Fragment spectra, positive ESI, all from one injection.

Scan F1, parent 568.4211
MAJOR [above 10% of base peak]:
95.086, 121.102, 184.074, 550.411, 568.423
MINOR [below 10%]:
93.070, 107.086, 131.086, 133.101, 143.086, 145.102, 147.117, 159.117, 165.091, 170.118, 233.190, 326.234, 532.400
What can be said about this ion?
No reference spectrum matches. No confident formula. Fragments with one fitting formula: 170.118 C9H16NO2+, 159.117 C12H15+, 147.117 C11H15+, 143.086 C11H11+, 133.101 C10H13+, 131.086 C10H11+, 121.102 C9H13+, 107.086 C8H11+, 95.086 C7H11+, 93.070 C7H9+. tR 9.1 min.

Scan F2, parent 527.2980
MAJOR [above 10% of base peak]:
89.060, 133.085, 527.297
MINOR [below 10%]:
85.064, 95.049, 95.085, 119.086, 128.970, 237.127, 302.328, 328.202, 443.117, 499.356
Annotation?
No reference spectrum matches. No confident formula. Fragments with one fitting formula: 119.086 C9H11+, 95.085 C7H11+, 89.060 C4H9O2+. tR 11.0 min.

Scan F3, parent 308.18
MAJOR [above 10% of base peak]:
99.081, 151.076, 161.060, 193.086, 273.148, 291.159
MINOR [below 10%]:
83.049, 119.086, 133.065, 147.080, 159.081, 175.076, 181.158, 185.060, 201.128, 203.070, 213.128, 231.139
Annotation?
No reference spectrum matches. No confident formula. Fragments with one fitting formula: 119.086 C9H11+, 99.081 C6H11O+. tR 8.9 min.

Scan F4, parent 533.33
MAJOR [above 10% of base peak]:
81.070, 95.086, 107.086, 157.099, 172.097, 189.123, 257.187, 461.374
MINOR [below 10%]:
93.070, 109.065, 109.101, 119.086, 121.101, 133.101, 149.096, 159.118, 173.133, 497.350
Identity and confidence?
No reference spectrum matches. No confident formula. Fragments with one fitting formula: 173.133 C13H17+, 172.097 C8H14NO3+, 159.118 C12H15+, 149.096 C10H13O+, 133.101 C10H13+, 121.101 C9H13+, 119.086 C9H11+, 109.101 C8H13+, 109.065 C7H9O+, 107.086 C8H11+, 95.086 C7H11+, 93.070 C7H9+, 81.070 C6H9+. tR 9.9 min.

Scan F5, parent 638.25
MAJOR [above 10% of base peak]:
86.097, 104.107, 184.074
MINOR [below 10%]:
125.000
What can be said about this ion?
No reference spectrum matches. No confident formula. Fragments with one fitting formula: 104.107 C5H14NO+, 86.097 C5H12N+. tR 8.8 min.

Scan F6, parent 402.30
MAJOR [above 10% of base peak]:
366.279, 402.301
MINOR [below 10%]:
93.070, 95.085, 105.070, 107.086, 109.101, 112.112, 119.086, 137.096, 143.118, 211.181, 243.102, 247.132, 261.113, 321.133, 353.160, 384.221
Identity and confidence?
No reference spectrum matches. No confident formula. Fragments with one fitting formula: 143.118 C7H15N2O+, 137.096 C9H13O+, 119.086 C9H11+, 112.112 C7H14N+, 109.101 C8H13+, 107.086 C8H11+, 105.070 C8H9+, 95.085 C7H11+, 93.070 C7H9+. tR 9.0 min.

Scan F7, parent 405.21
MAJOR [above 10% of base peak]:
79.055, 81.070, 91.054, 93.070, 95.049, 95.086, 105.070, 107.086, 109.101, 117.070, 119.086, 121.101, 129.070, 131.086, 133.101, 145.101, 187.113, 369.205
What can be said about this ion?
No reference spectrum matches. No confident formula. Fragments with one fitting formula: 133.101 C10H13+, 131.086 C10H11+, 129.070 C10H9+, 121.101 C9H13+, 119.086 C9H11+, 117.070 C9H9+, 109.101 C8H13+, 107.086 C8H11+, 105.070 C8H9+, 95.086 C7H11+, 95.049 C6H7O+, 93.070 C7H9+, 91.054 C7H7+, 81.070 C6H9+, 79.055 C6H7+. tR 10.5 min.

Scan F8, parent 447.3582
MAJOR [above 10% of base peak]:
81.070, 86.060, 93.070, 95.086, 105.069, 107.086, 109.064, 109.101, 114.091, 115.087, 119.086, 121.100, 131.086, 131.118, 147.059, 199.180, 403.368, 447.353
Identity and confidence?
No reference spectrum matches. No confident formula. Fragments with one fitting formula: 131.118 C6H15N2O+, 131.086 C10H11+, 119.086 C9H11+, 115.087 C5H11N2O+, 114.091 C6H12NO+, 109.101 C8H13+, 107.086 C8H11+, 105.069 C8H9+, 95.086 C7H11+, 93.070 C7H9+, 86.060 C4H8NO+, 81.070 C6H9+. tR 9.6 min.

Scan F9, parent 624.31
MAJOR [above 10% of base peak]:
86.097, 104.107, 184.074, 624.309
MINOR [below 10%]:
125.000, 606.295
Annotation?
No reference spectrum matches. No confident formula. Fragments with one fitting formula: 104.107 C5H14NO+, 86.097 C5H12N+. tR 9.1 min.

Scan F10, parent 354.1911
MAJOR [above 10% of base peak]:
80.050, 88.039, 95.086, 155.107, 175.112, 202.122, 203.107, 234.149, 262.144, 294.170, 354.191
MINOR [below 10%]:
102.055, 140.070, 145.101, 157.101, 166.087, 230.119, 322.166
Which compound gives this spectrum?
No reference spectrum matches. No confident formula. Fragments with one fitting formula: 155.107 C9H15O2+, 102.055 C4H8NO2+, 95.086 C7H11+, 88.039 C3H6NO2+, 80.050 C5H6N+. tR 13.5 min.

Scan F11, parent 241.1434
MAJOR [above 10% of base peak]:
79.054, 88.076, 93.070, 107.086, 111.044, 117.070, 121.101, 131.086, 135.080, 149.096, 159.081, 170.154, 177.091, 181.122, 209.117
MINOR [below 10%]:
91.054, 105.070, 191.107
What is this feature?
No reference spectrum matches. No confident formula. Fragments with one fitting formula: 149.096 C10H13O+, 135.080 C9H11O+, 121.101 C9H13+, 111.044 C6H7O2+, 107.086 C8H11+, 105.070 C8H9+, 93.070 C7H9+, 91.054 C7H7+, 88.076 C4H10NO+, 79.054 C6H7+. tR 9.6 min.

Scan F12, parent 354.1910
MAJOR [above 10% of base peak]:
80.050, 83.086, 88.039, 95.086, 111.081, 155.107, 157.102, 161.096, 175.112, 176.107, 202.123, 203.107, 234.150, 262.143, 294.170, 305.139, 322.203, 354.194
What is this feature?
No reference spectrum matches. No confident formula. Fragments with one fitting formula: 155.107 C9H15O2+, 111.081 C7H11O+, 95.086 C7H11+, 88.039 C3H6NO2+, 83.086 C6H11+, 80.050 C5H6N+. tR 8.8 min.

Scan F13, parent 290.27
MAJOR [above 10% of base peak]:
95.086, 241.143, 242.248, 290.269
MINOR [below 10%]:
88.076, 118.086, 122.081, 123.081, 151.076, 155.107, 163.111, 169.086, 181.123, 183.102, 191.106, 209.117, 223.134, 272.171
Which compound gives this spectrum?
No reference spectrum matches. No confident formula. Fragments with one fitting formula: 122.081 C4H12NO3+, 118.086 C5H12NO2+, 88.076 C4H10NO+. tR 8.9 min.

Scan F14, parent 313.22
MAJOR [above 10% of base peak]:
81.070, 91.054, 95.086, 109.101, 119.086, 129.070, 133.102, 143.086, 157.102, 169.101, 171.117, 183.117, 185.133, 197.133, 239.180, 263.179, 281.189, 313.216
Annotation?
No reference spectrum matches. No confident formula. Fragments with one fitting formula: 109.101 C8H13+, 95.086 C7H11+, 91.054 C7H7+, 81.070 C6H9+. tR 10.6 min.

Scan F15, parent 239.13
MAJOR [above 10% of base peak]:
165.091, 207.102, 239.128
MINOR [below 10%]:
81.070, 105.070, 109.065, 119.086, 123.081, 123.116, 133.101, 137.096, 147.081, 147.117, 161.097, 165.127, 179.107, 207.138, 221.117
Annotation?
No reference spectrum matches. No confident formula. Fragments with one fitting formula: 123.116 C9H15+, 119.086 C9H11+. tR 9.1 min.

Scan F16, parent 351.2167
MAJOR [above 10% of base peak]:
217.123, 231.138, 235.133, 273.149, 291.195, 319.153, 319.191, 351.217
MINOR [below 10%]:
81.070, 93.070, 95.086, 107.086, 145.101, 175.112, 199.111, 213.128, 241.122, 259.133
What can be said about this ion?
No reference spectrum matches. No confident formula. Fragments with one fitting formula: 107.086 C8H11+, 95.086 C7H11+, 93.070 C7H9+, 81.070 C6H9+. tR 9.3 min.

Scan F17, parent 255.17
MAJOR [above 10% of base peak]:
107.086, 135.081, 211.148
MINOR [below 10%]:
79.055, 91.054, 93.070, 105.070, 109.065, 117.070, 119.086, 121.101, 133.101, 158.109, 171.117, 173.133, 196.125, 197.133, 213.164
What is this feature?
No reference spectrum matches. No confident formula. Fragments with one fitting formula: 135.081 C9H11O+, 133.101 C10H13+, 121.101 C9H13+, 119.086 C9H11+, 109.065 C7H9O+, 107.086 C8H11+, 105.070 C8H9+, 93.070 C7H9+, 79.055 C6H7+. tR 10.7 min.

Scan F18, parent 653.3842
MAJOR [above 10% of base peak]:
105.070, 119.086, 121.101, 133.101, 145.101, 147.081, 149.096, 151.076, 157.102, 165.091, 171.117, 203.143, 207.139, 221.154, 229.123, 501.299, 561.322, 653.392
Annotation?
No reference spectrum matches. No confident formula. Fragments with one fitting formula: 171.117 C13H15+, 149.096 C10H13O+, 133.101 C10H13+, 121.101 C9H13+, 119.086 C9H11+, 105.070 C8H9+. tR 10.4 min.

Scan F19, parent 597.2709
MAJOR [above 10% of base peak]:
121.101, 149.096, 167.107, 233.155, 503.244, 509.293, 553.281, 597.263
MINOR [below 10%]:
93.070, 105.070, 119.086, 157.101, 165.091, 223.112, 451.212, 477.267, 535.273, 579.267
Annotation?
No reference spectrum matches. No confident formula. Fragments with one fitting formula: 121.101 C9H13+, 93.070 C7H9+. tR 10.9 min.

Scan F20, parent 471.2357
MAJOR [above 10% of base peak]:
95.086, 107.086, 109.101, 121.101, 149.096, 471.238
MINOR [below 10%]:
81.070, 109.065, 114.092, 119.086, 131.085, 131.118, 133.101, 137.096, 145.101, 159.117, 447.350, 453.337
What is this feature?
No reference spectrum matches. No confident formula. Fragments with one fitting formula: 159.117 C12H15+, 149.096 C10H13O+, 137.096 C9H13O+, 133.101 C10H13+, 131.118 C6H15N2O+, 131.085 C10H11+, 121.101 C9H13+, 119.086 C9H11+, 114.092 C6H12NO+, 109.101 C8H13+, 109.065 C7H9O+, 107.086 C8H11+, 95.086 C7H11+, 81.070 C6H9+. tR 10.9 min.

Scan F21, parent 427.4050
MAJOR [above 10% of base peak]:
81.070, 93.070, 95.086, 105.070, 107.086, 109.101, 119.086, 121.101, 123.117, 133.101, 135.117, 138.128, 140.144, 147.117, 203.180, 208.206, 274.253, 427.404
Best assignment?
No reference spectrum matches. No confident formula. Fragments with one fitting formula: 147.117 C11H15+, 140.144 C9H18N+, 138.128 C9H16N+, 135.117 C10H15+, 133.101 C10H13+, 123.117 C9H15+, 121.101 C9H13+, 119.086 C9H11+, 109.101 C8H13+, 107.086 C8H11+, 105.070 C8H9+, 95.086 C7H11+, 93.070 C7H9+, 81.070 C6H9+. tR 8.9 min.

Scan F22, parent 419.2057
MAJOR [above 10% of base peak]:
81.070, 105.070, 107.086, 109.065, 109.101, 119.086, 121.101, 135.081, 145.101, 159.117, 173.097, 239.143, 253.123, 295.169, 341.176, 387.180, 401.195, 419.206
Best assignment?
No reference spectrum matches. No confident formula. Fragments with one fitting formula: 159.117 C12H15+, 135.081 C9H11O+, 121.101 C9H13+, 119.086 C9H11+, 109.101 C8H13+, 109.065 C7H9O+, 107.086 C8H11+, 105.070 C8H9+, 81.070 C6H9+. tR 8.9 min.

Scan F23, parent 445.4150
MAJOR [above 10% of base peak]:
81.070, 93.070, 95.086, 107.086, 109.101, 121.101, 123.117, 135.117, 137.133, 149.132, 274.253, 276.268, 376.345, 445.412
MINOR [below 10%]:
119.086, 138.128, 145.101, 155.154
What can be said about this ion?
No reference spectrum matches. No confident formula. Fragments with one fitting formula: 155.154 C9H19N2+, 149.132 C11H17+, 138.128 C9H16N+, 137.133 C10H17+, 135.117 C10H15+, 123.117 C9H15+, 121.101 C9H13+, 119.086 C9H11+, 109.101 C8H13+, 107.086 C8H11+, 95.086 C7H11+, 93.070 C7H9+, 81.070 C6H9+. tR 9.4 min.

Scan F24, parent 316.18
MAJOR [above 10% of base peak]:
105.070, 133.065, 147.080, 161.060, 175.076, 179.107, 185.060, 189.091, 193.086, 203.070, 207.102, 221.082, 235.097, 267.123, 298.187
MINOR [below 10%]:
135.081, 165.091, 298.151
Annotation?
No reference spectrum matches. No confident formula. Fragments with one fitting formula: 135.081 C9H11O+, 105.070 C8H9+. tR 9.0 min.

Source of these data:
Source given for the study: environmental samples
MS platform: Q Exactive
Study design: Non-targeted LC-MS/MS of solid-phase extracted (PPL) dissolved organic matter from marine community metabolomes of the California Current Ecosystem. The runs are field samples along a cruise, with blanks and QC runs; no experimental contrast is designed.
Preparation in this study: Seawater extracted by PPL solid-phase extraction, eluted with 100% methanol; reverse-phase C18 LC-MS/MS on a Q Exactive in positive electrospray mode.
Run details: material: seawater dissolved organic matter; extract: PPL solid-phase extraction, methanol elution; latitude and longitude as deposited: 34.85 N, 121.45 W; method: C18 reverse phase, positive ESI, Q Exactive
Data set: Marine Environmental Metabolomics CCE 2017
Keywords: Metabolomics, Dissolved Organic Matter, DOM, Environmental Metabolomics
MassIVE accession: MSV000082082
